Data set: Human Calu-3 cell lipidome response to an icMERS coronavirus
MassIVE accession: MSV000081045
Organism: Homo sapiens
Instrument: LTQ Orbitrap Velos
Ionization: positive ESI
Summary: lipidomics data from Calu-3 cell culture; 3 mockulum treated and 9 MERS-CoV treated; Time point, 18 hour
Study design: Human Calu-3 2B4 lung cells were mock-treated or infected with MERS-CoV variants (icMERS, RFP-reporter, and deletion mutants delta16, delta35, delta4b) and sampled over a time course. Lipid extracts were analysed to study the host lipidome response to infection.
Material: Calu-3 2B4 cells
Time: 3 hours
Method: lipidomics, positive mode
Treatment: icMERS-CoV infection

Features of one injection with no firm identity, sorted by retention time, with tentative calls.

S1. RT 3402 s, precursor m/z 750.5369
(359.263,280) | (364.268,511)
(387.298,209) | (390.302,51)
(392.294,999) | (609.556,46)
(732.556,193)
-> Best ion formula, uncertain: C43H77NO7P+.

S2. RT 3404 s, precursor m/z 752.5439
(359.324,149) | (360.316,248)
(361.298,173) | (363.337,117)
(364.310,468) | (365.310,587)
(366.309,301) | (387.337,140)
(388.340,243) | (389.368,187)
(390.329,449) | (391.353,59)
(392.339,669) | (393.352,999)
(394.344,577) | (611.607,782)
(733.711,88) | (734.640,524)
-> Best ion formula, uncertain: C43H77NO7P+. The selected precursor is its M+2 isotope peak.

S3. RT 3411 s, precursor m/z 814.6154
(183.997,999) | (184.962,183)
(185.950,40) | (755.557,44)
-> Best ion formula, uncertain: C46H87NO8P+. The selected precursor is its M+2 isotope peak.

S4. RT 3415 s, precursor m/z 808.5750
(146.982,490) C2H5NaO4P+ | (184.073,999)
(603.533,231) C39H71O4+ | (604.536,40)
(625.515,805) | (626.518,151)
(749.507,512) C41H75NaO8P+ loss of C3H9N | (750.512,103)
(808.580,314) precursor
-> Best ion formula, uncertain: C44H84NNaO8P+. This scan alone may not settle the call. (p = 0.66)

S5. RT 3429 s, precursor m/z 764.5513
(183.989,49) | (361.283,77)
(378.274,999) C19H41NO4P+ | (387.269,474)
(404.277,350) C24H38NO4+ | (623.563,51)
(746.578,176)
-> The ion is C44H79NO7P+. Class: Glycerophospholipids. This scan alone may not settle the call. (p = 0.98)

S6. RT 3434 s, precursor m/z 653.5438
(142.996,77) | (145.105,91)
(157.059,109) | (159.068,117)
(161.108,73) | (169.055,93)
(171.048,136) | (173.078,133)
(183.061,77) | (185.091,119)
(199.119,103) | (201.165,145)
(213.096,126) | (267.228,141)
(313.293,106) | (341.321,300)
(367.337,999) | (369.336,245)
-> The ion is C43H73O4+. This scan alone may not settle the call.

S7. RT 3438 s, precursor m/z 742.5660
(146.981,860) C2H5NaO4P+ | (184.073,142)
(537.522,750) C35H69O3+ | (559.504,232) C35H68NaO3+ loss of C5H14NO4P
(683.496,999) C37H73NaO7P+ loss of C3H9N | (742.569,75) precursor
-> Best ion formula, uncertain: C40H82NNaO7P+. Class: Glycerophospholipids. (p = 0.71)

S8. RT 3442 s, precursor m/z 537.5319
(281.295,197) C18H37N2+ | (282.278,999) C18H36NO+
(283.281,103) | (299.305,280) C18H39N2O+
-> Tentatively N-[2-(hexadecanoylamino)ethyl]hexadecanamide, CCCCCCCCCCCCCCCC(=O)NCCNC(=O)CCCCCCCCCCCCCCC or a related isomer (C34H68N2O2, [M+H]+). Class: Fatty Acyls. (p = 0.68).
Candidates for C34H68N2O2 [M+H]+, with the chance of each: 68% N-[2-(hexadecanoylamino)ethyl]hexadecanamide, CCCCCCCCCCCCCCCC(=O)NCCNC(=O)CCCCCCCCCCCCCCC; 32% other

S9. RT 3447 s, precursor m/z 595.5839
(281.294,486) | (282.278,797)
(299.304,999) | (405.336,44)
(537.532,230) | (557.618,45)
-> Candidate ion formulas, none certain: C36H75N4O2+ (score 0.45, explains 69%). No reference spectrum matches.

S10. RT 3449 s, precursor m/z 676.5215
(313.294,233) | (364.283,999) C22H38NO3+
(392.308,62) | (658.578,120)
-> [M+H]+ of PE O-32:1, C37H74NO7P. This scan alone may not settle the call. (p = 0.91)

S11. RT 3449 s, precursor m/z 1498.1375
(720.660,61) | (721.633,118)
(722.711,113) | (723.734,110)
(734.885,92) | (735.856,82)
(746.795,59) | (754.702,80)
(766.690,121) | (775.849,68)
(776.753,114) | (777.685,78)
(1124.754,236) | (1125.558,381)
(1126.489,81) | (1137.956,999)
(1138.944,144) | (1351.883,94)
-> Best ion formula, uncertain: C82H164NO17P2+. The selected precursor is its M+1 isotope peak.

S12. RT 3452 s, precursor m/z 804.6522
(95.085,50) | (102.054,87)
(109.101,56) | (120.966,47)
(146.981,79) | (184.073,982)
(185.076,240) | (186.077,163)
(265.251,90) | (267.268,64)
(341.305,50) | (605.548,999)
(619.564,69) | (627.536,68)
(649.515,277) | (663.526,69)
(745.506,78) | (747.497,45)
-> Low-mass fragments fit 109.101 C8H13+, 102.054 C4H8NO2+, 95.085 C7H11+. Formula: undetermined. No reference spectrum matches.

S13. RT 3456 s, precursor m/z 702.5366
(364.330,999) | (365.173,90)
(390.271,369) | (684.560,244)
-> The ion is C39H77NO7P+. This scan alone may not settle the call.

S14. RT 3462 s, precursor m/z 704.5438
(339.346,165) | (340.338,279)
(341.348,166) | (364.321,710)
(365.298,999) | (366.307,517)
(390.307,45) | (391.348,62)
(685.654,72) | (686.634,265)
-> Best ion formula, uncertain: C39H77NO7P+. The selected precursor is its M+2 isotope peak.

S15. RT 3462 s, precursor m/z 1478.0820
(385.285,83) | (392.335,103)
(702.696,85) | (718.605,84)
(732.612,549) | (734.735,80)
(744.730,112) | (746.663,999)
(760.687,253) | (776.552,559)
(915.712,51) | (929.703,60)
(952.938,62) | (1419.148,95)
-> Best ion formula, uncertain: C82H156N2NaO14P2+. Another ion of the same compound would help confirm this. Much of the strong signal is not assigned to this ion.
